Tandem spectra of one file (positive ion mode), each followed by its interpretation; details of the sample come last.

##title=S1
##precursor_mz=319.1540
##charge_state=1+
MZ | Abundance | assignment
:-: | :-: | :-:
81.0702 | 1728 | C6H9+
95.0856 | 1616 | C7H11+
107.0855 | 1618 | C8H11+
109.1015 | 1390 | C8H13+
135.0807 | 10000 | C9H11O+ loss of C9H12O4
137.0600 | 4680 | C8H9O2+ loss of C10H14O3
149.0964 | 1152 | C10H13O+ loss of C8H10O4
159.1172 | 1526 | C12H15+ loss of C6H8O5
175.1121 | 1412 | C12H15O+ loss of C6H8O4
197.0801 | 2113 | 
209.1324 | 1112 | C16H17+ loss of C2H6O5
223.1498 | 1774 | 
263.1796 | 1262 | 
301.2162 | 2170 | 
$$$$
Ion formula probably C18H23O5+. A better scan would help confirm this. Eluted at 5.2 min.

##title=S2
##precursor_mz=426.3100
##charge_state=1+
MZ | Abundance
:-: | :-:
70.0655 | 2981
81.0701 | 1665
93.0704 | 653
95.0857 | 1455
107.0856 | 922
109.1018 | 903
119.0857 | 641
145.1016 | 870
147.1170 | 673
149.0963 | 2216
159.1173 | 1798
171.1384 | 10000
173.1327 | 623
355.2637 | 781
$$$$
Fragments with one fitting formula: 173.1327 C13H17+, 171.1384 C10H19O2+, 159.1173 C12H15+, 149.0963 C10H13O+, 147.1170 C11H15+, 145.1016 C11H13+, 119.0857 C9H11+, 109.1018 C8H13+, 107.0856 C8H11+, 95.0857 C7H11+, 93.0704 C7H9+, 81.0701 C6H9+, 70.0655 C4H8N+. Commonly read as 70.0655 (proline immonium), though other structures fit. No confident formula. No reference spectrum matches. Eluted at 5.2 min.

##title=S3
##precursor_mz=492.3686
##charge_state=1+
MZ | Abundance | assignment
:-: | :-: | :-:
100.0759 | 10000 | C5H10NO+
101.0599 | 626 | C5H9O2+
118.0864 | 2600 | C5H12NO2+
121.1011 | 355 | 
135.1170 | 352 | 
161.1326 | 433 | C12H17+
200.1285 | 824 | C10H18NO3+
201.1638 | 380 | 
215.1799 | 615 | C16H23+
321.2580 | 567 | 
339.2689 | 950 | 
456.3477 | 6567 | C29H46NO3+ loss of 2 H2O
457.3511 | 1160 | 
474.3590 | 1510 | C29H48NO4+ loss of H2O
$$$$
Likely Val-DCA, CC(C)C(NC(=O)CCC(C)C1CCC2C3CCC4CC(O)CCC4(C)C3CC(O)C12C)C(=O)O or a close isomer (C29H49NO5, [M+H]+). Eluted at 5.3 min.

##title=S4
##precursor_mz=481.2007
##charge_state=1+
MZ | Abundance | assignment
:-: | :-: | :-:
90.9768 | 4568 | 
105.0339 | 9717 | C7H5O+
105.0700 | 1000 | C8H9+
107.0856 | 1093 | C8H11+
137.0601 | 1141 | C8H9O2+
159.1175 | 1078 | C12H15+
213.0911 | 1074 | C14H13O2+
225.0908 | 5630 | C15H13O2+
237.0915 | 10000 | C16H13O2+
239.1073 | 2686 | C16H15O2+
251.1075 | 2455 | C17H15O2+
375.1589 | 8721 | C24H23O4+ loss of C7H6O
435.2477 | 6538 | 
463.2919 | 959 | 
$$$$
C31H29O5+; most likely C31H28O5 as [M+H]+. No structure assigned. Eluted at 5.3 min.

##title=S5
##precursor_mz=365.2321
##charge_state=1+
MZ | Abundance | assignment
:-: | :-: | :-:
95.0861 | 1176 | C7H11+
107.0856 | 721 | C8H11+
119.0855 | 525 | C9H11+
131.0861 | 343 | C10H11+
133.1005 | 398 | C10H13+
135.1168 | 507 | C10H15+
145.1013 | 367 | C11H13+
159.1172 | 479 | C12H15+
193.1220 | 350 | C12H17O2+ loss of C9H16O3
253.1957 | 419 | C19H25+ loss of C2H8O5
275.2026 | 669 | 
319.2097 | 1410 | 
359.7246 | 412 | 
365.2316 | 10000 | C21H33O5+ (precursor)
$$$$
Ion formula probably C21H33O5+. Eluted at 5.5 min.

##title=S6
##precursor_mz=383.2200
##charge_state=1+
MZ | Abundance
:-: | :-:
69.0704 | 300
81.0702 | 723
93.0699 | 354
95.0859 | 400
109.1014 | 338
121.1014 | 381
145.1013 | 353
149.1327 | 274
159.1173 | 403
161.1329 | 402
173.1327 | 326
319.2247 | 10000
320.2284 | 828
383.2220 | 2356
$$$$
Ion formula probably C22H32NaO4+. Another ion of the same compound would help confirm this. Eluted at 5.6 min.

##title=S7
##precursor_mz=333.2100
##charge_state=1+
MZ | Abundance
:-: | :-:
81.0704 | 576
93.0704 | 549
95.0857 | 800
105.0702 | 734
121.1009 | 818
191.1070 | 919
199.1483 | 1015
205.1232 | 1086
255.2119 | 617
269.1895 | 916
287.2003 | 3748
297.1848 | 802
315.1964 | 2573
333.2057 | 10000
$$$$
Fragments with one fitting formula: 121.1009 C9H13+, 105.0702 C8H9+, 95.0857 C7H11+, 93.0704 C7H9+, 81.0704 C6H9+. No confident formula. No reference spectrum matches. Eluted at 5.6 min.

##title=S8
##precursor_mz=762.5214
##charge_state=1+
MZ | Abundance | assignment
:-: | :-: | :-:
59.8914 | 175 | 
76.9786 | 205 | 
87.0443 | 266 | 
89.0600 | 1927 | C4H9O2+ (*CCOCCO)
133.0860 | 1168 | C6H13O3+ (*CCOCCOCCO)
160.1704 | 210 | 
199.1694 | 10000 | C12H23O2+ (*CCOC(=O)CCCCCCCCC)
200.1728 | 421 | 
204.1910 | 217 | 
393.0205 | 235 | 
469.9860 | 276 | 
507.6161 | 247 | 
534.9212 | 248 | 
$$$$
Likely CCCCCCCCCC(=O)OCCOCCOCCOCCOCCOCCOCCOCCOCCOCCOCCOCCOCCO (C36H72O15, [M+NH4]+). Likely class: Fatty Acyls. Eluted at 6.0 min.
Chance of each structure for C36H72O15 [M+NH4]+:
- CCCCCCCCCC(=O)OCCOCCOCCOCCOCCOCCOCCOCCOCCOCCOCCOCCOCCO: 0.71
- something else: 0.29

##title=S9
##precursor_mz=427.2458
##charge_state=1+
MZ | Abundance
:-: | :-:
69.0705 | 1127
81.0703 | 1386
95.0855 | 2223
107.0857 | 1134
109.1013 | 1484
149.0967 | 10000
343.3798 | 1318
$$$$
Ranked ion formulas (unconfirmed): C19H40O8P+ (89% of fragment height); C24H36NaO5+ (89% of fragment height). If right, neutral C19H39O8P, [M+H]+. If C19H40O8P+: main product ions: 149.0967 C10H13O+, 109.1013 C8H13+, 107.0857 C8H11+, 95.0855 C7H11+, 81.0703 C6H9+, 69.0705 C5H9+. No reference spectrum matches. Eluted at 6.3 min.

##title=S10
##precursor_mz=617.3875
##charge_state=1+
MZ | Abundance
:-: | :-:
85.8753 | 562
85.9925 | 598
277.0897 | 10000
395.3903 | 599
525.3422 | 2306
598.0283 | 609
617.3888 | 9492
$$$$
Ranked ion formulas (unconfirmed): C36H57O6S+ (70% of fragment height). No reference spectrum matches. Eluted at 6.3 min.

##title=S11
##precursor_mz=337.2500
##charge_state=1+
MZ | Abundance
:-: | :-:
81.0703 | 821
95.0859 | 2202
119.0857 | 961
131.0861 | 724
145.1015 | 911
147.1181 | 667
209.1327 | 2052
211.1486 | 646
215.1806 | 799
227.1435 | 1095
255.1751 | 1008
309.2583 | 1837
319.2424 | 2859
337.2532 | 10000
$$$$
Fragments with one fitting formula: 145.1015 C11H13+, 131.0861 C10H11+, 119.0857 C9H11+, 95.0859 C7H11+, 81.0703 C6H9+. No confident formula. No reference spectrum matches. Eluted at 6.4 min.

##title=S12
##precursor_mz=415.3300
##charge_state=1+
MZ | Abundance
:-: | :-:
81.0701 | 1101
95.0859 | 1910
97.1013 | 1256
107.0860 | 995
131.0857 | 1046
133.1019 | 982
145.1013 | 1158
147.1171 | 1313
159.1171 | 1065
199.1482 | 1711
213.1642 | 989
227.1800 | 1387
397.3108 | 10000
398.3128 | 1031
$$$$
Fragments with one fitting formula: 159.1171 C12H15+, 147.1171 C11H15+, 145.1013 C11H13+, 133.1019 C10H13+, 131.0857 C10H11+, 107.0860 C8H11+, 97.1013 C7H13+, 95.0859 C7H11+, 81.0701 C6H9+. No confident formula. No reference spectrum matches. Eluted at 6.4 min.

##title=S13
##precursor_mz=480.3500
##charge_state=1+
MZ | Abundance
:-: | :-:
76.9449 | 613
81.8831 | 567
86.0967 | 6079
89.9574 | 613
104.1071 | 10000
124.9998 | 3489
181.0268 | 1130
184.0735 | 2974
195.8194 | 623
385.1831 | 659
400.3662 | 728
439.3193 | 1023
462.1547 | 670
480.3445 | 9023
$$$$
Fragments with one fitting formula: 104.1071 C5H14NO+, 86.0967 C5H12N+. Commonly read as 104.1071 (choline), though other structures fit. No confident formula. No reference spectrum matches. Eluted at 6.4 min.

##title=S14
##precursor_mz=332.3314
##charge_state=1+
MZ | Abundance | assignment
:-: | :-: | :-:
58.0656 | 294 | 
91.0542 | 252 | 
116.0944 | 187 | 
119.0858 | 10000 | C9H11+
176.0948 | 242 | 
195.9729 | 198 | 
212.2376 | 1410 | C14H30N+ loss of C9H12
275.7150 | 217 | 
332.3308 | 3369 | C23H42N+ (precursor)
$$$$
Likely dodecyl-[(4-ethylphenyl)methyl]-dimethylazanium, CCCCCCCCCCCC[N+](C)(C)Cc1ccc(CC)cc1 or a close isomer (C23H42N, [M]+). Likely class: Benzene and substituted derivatives. Eluted at 6.7 min.
Chance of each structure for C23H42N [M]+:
- dodecyl-[(4-ethylphenyl)methyl]-dimethylazanium, CCCCCCCCCCCC[N+](C)(C)Cc1ccc(CC)cc1: 0.72
- something else: 0.28

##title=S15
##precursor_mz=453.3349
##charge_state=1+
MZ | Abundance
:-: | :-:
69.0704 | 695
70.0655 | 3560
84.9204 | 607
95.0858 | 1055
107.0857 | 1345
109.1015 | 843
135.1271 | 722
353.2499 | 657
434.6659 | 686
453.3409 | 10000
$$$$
Fragments with one fitting formula: 109.1015 C8H13+, 107.0857 C8H11+, 95.0858 C7H11+, 70.0655 C4H8N+, 69.0704 C5H9+. Commonly read as 70.0655 (proline immonium), though other structures fit. No confident formula. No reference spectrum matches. Eluted at 6.7 min.

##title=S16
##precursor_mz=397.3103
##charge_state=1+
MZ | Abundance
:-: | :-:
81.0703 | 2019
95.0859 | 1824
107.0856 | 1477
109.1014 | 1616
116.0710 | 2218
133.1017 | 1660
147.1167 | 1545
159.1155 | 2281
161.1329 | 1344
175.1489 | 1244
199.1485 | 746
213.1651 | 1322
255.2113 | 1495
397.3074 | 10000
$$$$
Fragments with one fitting formula: 161.1329 C12H17+, 147.1167 C11H15+, 133.1017 C10H13+, 116.0710 C5H10NO2+, 109.1014 C8H13+, 107.0856 C8H11+, 95.0859 C7H11+, 81.0703 C6H9+. No confident formula. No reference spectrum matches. Eluted at 6.8 min.

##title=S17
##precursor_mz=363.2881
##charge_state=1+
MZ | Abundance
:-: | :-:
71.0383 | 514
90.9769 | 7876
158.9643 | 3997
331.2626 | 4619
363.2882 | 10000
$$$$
Ion formula probably C21H40NaO3+. Another ion of the same compound would help confirm this. Eluted at 7.1 min.

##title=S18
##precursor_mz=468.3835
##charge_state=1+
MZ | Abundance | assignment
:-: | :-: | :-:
57.0706 | 496 | C4H9+
70.0656 | 10000 | C4H8N+
71.0691 | 133 | 
71.0861 | 493 | C5H11+
85.1018 | 281 | 
89.0599 | 2247 | 
133.0863 | 1189 | 
142.0018 | 140 | 
308.2953 | 952 | C20H38NO+ loss of C11H12O
309.2989 | 151 | 
336.2905 | 1360 | C21H38NO2+ loss of C10H12
367.2610 | 201 | 
368.2667 | 190 | 
451.3682 | 139 | 
$$$$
Ion formula probably C31H50NO2+. Another ion of the same compound would help confirm this. Eluted at 7.1 min.

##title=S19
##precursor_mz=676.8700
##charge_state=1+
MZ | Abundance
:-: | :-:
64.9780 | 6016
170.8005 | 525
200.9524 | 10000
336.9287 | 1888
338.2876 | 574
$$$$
Likely inorganic or metal-containing ion. Eluted at 8.9 min.

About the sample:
Organism: Rattus norvegicus
Mass spectrometer: Q Exactive
Preparation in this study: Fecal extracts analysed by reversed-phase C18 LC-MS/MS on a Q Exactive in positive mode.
This injection: material: feces; treatment: prebiotic diet; setting: chronic disruption of rhythms
Dataset: ONR Primary - Rat - fecal
MassIVE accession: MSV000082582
